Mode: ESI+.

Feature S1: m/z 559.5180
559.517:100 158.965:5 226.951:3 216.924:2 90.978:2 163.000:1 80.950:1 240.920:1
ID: Composition C34H68N2NaO2+; not identified further. This ion alone may not settle the call. Retention time: 11.6 min.

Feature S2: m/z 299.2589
95.086:100[C7H11+] 109.102:64[C8H13+] 135.117:57[C10H15+] 121.102:55[C9H13+] 81.071:49[C6H9+] 147.117:47[C11H15+] 133.101:45[C10H13+] 83.086:43[C6H11+] 93.071:40[C7H9+] 97.103:33 107.087:30 161.133:30[C12H17+] 119.086:29[C9H11+] 123.118:28[C9H15+]
ID: A weak lead: FA 18:1;O, C18H34O3, [M+H]+. Retention time: 7.0 min.

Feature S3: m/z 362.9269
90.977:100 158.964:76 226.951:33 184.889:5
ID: Reads as inorganic or metal-containing ion. Retention time: 12.2 min.

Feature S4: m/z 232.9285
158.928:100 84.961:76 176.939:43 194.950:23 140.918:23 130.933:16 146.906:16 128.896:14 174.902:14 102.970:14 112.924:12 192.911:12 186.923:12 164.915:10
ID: Reads as inorganic or metal-containing ion. Retention time: 12.3 min.

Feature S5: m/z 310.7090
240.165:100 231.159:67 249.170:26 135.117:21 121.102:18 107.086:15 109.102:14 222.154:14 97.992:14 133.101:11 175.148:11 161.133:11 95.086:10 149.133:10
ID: By mass alone: 109.102 C8H13+, 107.086 C8H11+, 95.086 C7H11+. Retention time: 7.6 min.

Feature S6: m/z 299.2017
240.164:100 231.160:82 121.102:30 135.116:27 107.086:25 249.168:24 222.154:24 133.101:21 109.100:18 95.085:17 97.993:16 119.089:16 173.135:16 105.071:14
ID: By mass alone: 121.102 C9H13+, 107.086 C8H11+, 105.071 C8H9+. Retention time: 7.6 min.

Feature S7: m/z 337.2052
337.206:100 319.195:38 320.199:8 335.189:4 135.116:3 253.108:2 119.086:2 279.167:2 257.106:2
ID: Formula candidates: C19H30ClN2O+ (53% of fragment height). Neutral losses: H2O to 319.195. By mass alone: 119.086 C9H11+. Retention time: 7.0 min.

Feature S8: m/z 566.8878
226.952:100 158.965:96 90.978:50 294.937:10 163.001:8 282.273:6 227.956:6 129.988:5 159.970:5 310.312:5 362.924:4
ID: Reads as inorganic or metal-containing ion. Retention time: 11.6 min.

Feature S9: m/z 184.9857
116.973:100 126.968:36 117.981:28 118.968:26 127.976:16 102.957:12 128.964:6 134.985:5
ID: Reads as inorganic or metal-containing ion. Retention time: 11.6 min.

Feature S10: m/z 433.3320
255.210:100[C19H27+] 273.222:83[C19H29O+] 274.224:27 161.132:24[C12H17+] 415.318:22 256.215:21 147.118:20[C11H15+] 133.102:12[C10H13+] 159.117:10[C12H15+] 173.137:10 175.146:8 416.322:7 185.131:7 145.103:7[C11H13+]
ID: Tentatively Barbourgenin, CC1C2C(CC3C4CCC5CC(O)CCC5(C)C4CCC32C)OC12CCC(CO)CO2 or a related isomer (C27H44O4, [M+H]+). Retention time: 7.5 min.

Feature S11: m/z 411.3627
175.148:100[C13H19+] 203.181:81[C15H23+] 191.178:76 109.102:75[C8H13+] 161.132:75[C12H17+] 147.117:65[C11H15+] 177.167:62 95.086:59[C7H11+] 169.028:58 411.365:57[precursor] 217.195:57[C16H25+] 133.102:55[C10H13+] 215.180:55[C16H23+] 189.164:52[C14H21+]
ID: Likely formula C29H46O ([M+H]+, ion C29H47O+). Class: Prenol lipids. Retention time: 8.3 min.
Structure candidates for C29H46O [M+H]+, most likely first: CC1(C)CCC2CCC3(C)C(=CCC4C5(C)CCC(=O)C(C)(C)C5CCC43C)C2C1: 0.21; CC1CCC2(C)CCC3(C)C(=CCC4C5(C)CCC(=O)C(C)C5CCC43C)C2C1C: 0.05; other: 0.74

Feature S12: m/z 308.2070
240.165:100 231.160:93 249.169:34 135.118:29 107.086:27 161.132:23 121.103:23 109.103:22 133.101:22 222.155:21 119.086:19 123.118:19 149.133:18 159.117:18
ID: By mass alone: 159.117 C12H15+, 149.133 C11H17+, 135.118 C10H15+, 123.118 C9H15+, 121.103 C9H13+, 119.086 C9H11+, 109.103 C8H13+, 107.086 C8H11+. Retention time: 7.7 min.

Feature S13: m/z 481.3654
481.365:100[precursor] 423.361:63 203.181:53[C15H23+] 163.149:47[C12H19+] 441.375:33 201.165:30[C15H21+] 217.197:30[C16H25+] 121.102:29[C9H13+] 149.132:27[C11H17+] 229.193:27 479.316:26 247.206:26[C17H27O+] 215.180:26[C16H23+] 221.191:24[C15H25O+]
ID: Likely formula C30H50O3 ([M+Na]+, ion C30H50NaO3+). Retention time: 7.7 min.

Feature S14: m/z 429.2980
429.298:100[precursor] 149.096:31[C10H13O+] 161.134:10[C12H17+] 255.210:9 147.113:9 187.147:8 121.102:8[C9H13+] 148.119:7 217.162:7 273.222:7 107.088:7 173.132:7 109.102:6[C8H13+] 149.134:6
ID: Best ion formula, uncertain: C25H42NaO4+. Retention time: 7.4 min.
Structure candidates for C25H42O4 [M+Na]+, most likely first: Homochenodeoxycholic acid, CC(CCCC(=O)O)C1CCC2C3C(O)CC4CC(O)CCC4(C)C3CCC12C: 0.07; Methyl Deoxycholate, COC(=O)CCC(C)C1CCC2C3CCC4CC(O)CCC4(C)C3CC(O)C12C: 0.06; COC(=O)CCC(C)C1CCC2C3C(O)CC4CC(O)CCC4(C)C3CCC12C: 0.04; COC(=O)CCC(C)C1CCC2C3CC(O)C4CC(O)CCC4(C)C3CCC12C: 0.04; COCC(C)C1CCC2C3C(=O)CC4CC(OC)(OC)CCC4(C)C3CCC12C: 0.04; other: 0.75

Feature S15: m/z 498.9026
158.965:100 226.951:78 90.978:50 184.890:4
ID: Probably not a sample metabolite as such: salt cluster ion, C7H3O10F6Na6+. Retention time: 12.2 min.

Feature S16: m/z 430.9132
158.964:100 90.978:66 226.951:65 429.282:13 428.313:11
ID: Reads as inorganic or metal-containing ion. Retention time: 11.5 min.

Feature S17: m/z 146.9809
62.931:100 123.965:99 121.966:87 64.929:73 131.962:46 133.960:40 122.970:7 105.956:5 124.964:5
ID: Reads as inorganic or metal-containing ion. Retention time: 12.2 min.

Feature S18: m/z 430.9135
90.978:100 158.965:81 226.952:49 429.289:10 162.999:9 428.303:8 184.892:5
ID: Reads as inorganic or metal-containing ion. Retention time: 12.0 min.

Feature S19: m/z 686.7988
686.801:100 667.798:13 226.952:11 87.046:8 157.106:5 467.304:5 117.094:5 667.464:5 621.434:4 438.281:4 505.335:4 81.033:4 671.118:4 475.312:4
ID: Reads as inorganic or metal-containing ion. This scan alone may not settle the call. Retention time: 11.8 min.

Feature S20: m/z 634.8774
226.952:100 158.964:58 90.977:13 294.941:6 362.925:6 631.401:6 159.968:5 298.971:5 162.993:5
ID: Reads as inorganic or metal-containing ion. Retention time: 11.4 min.

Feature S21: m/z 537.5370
282.281:100[C18H36NO+] 283.282:23 299.305:17[C18H39N2O+] 281.295:15[C18H37N2+] 300.308:7 310.314:5[C20H40NO+]
ID: Tentatively N-[2-(hexadecanoylamino)ethyl]hexadecanamide, CCCCCCCCCCCCCCCC(=O)NCCNC(=O)CCCCCCCCCCCCCCC or a related isomer (C34H68N2O2, [M+H]+). Class: Fatty Acyls. Retention time: 11.7 min.
Structure candidates for C34H68N2O2 [M+H]+, most likely first: N-[2-(hexadecanoylamino)ethyl]hexadecanamide, CCCCCCCCCCCCCCCC(=O)NCCNC(=O)CCCCCCCCCCCCCCC: 0.68; other: 0.32

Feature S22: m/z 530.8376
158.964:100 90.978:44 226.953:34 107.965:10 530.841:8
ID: Probably not a sample metabolite as such: salt cluster ion, C5H9O12Cl2Na7K+. Retention time: 11.9 min.

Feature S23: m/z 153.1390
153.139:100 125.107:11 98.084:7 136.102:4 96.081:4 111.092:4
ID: Composition C9H17N2+; not identified further. Retention time: 11.6 min.

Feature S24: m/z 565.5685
282.279:100[C18H36NO+] 310.312:96[C20H40NO+] 327.336:30[C20H43N2O+] 311.314:26 299.308:24[C18H39N2O+] 309.328:24[C20H41N2+] 281.296:19[C18H37N2+] 283.281:15 563.381:11 300.309:8 565.565:8[precursor] 158.964:8 328.342:6 562.364:5
ID: Likely N-[2-(hexadecanoylamino)ethyl]octadecanamide, CCCCCCCCCCCCCCCCCC(=O)NCCNC(=O)CCCCCCCCCCCCCCC or a close isomer (C36H72N2O2, [M+H]+). Class: Fatty Acyls. Retention time: 10.4 min.
Structure candidates for C36H72N2O2 [M+H]+, most likely first: N-[2-(hexadecanoylamino)ethyl]octadecanamide, CCCCCCCCCCCCCCCCCC(=O)NCCNC(=O)CCCCCCCCCCCCCCC: 0.73; other: 0.27

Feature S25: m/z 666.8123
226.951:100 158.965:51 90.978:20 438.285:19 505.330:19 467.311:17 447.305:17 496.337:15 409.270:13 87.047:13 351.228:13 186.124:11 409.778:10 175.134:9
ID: Reads as inorganic or metal-containing ion. This scan alone may not settle the call. Retention time: 11.7 min.

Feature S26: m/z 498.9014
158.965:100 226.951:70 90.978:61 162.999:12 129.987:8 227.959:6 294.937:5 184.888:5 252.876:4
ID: Probably not a sample metabolite as such: salt cluster ion, C7H3O10F6Na6+. Retention time: 11.7 min.

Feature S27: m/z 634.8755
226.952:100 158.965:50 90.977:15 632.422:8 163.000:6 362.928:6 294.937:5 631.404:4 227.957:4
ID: Reads as inorganic or metal-containing ion. Retention time: 11.9 min.

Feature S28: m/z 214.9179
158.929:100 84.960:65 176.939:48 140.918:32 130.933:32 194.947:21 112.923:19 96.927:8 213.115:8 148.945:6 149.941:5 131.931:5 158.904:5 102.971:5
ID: Reads as inorganic or metal-containing ion. Retention time: 12.4 min.

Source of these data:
Sample origin: Mus musculus
MS platform: maXis
Preparation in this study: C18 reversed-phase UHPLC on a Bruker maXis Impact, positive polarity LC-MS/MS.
Study design: Mouse samples analysed by C18 reversed-phase LC-MS/MS in 96-well plate format as part of a SEED project.
Sample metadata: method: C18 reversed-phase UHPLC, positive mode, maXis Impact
Title: SEED - select analysis files
Accession: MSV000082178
